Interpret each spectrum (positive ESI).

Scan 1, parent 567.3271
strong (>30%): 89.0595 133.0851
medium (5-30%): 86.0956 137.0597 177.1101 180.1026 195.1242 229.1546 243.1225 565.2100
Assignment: Fragments with one fitting formula: 89.0595 C4H9O2+, 86.0956 C5H12N+. Commonly read as 89.0595 (polyethylene glycol unit), 86.0956 (leucine or isoleucine immonium), though other structures fit. Elutes at 2.7 min.

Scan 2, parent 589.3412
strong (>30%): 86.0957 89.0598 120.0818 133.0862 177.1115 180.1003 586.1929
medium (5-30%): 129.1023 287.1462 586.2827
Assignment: Fragments with one fitting formula: 133.0862 C6H13O3+, 129.1023 C6H13N2O+, 89.0598 C4H9O2+, 86.0957 C5H12N+. Commonly read as 133.0862 (polyethylene glycol unit), 89.0598 (polyethylene glycol unit), 86.0957 (leucine or isoleucine immonium), though other structures fit. Elutes at 2.7 min.

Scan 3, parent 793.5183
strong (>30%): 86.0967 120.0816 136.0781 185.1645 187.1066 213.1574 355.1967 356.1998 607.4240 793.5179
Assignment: Fragments with one fitting formula: 120.0816 C8H10N+, 86.0967 C5H12N+. Commonly read as 120.0816 (phenylalanine immonium), 86.0967 (leucine or isoleucine immonium), though other structures fit. Elutes at 2.7 min.

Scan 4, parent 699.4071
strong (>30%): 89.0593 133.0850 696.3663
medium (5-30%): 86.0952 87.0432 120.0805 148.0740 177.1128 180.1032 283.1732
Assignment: [2M+H]+ of C18H27N3O4; a weak lead is Ala-Leu-Phe, CC(C)CC(NC(=O)C(C)N)C(=O)NC(Cc1ccccc1)C(=O)O or something close to it. This ion alone may not settle the call. Elutes at 2.8 min.
Fragment ions: m/z 86.0952 C5H12N+ | m/z 87.0432 C4H7O2+ | m/z 120.0805 C8H10N+ | m/z 148.0740 C7H8N4+•

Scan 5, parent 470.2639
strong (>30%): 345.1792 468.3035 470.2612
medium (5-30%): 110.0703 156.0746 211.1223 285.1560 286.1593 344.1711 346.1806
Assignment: Fragments with one fitting formula: 110.0703 C5H8N3+. Commonly read as 110.0703 (histidine immonium), though other structures fit. Elutes at 2.8 min.

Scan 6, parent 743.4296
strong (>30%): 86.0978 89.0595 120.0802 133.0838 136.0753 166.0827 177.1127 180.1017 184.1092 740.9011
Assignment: Fragments with one fitting formula: 120.0802 C8H10N+, 89.0595 C4H9O2+. Commonly read as 120.0802 (phenylalanine immonium), 89.0595 (polyethylene glycol unit), though other structures fit. Elutes at 2.8 min.

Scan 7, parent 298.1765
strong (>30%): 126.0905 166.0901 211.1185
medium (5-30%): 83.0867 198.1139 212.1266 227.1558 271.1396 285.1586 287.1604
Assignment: Unknown. Elutes at 2.9 min.

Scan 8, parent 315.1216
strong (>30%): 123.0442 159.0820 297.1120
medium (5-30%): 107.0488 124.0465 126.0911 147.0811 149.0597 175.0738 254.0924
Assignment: Likely formula C18H18O5 ([M+H]+, ion C18H19O5+). Elutes at 2.9 min.
Fragment ions: m/z 107.0488 C7H7O+ | m/z 123.0442 C7H7O2+ (C11H12O3 lost) | m/z 147.0811 C10H11O+ (C8H8O4 lost) | m/z 149.0597 C9H9O2+ (C9H10O3 lost) | m/z 175.0738 C11H11O2+ (C7H8O3 lost) | m/z 254.0924 C16H14O3+• | m/z 297.1120 C18H17O4+ (H2O lost)
Candidates for C18H18O5 [M+H]+, with the chance of each: 6-Hydroxyenterolactone, O=C1OCC(Cc2cccc(O)c2)C1Cc1cc(O)ccc1O 0.15 | 6'-Hydroxyenterolactone, O=C1OCC(Cc2cc(O)ccc2O)C1Cc1cccc(O)c1 0.07 | 2-Hydroxyenterolactone, O=C1OCC(Cc2cccc(O)c2)C1Cc1cccc(O)c1O 0.05 | 4'-Hydroxyenterolactone, O=C1OCC(Cc2ccc(O)c(O)c2)C1Cc1cccc(O)c1 0.05 | 2'-Hydroxyenterolactone, O=C1OCC(Cc2cccc(O)c2O)C1Cc1cccc(O)c1 0.04 | other 0.64

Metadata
Organism: Homo sapiens
Instrument: maXis
Clinical group: healthy
Method: reverse phase C18, ESI positive, maXis II
Material: feces
Extract: methanol-water (1:1)
Project: twin study
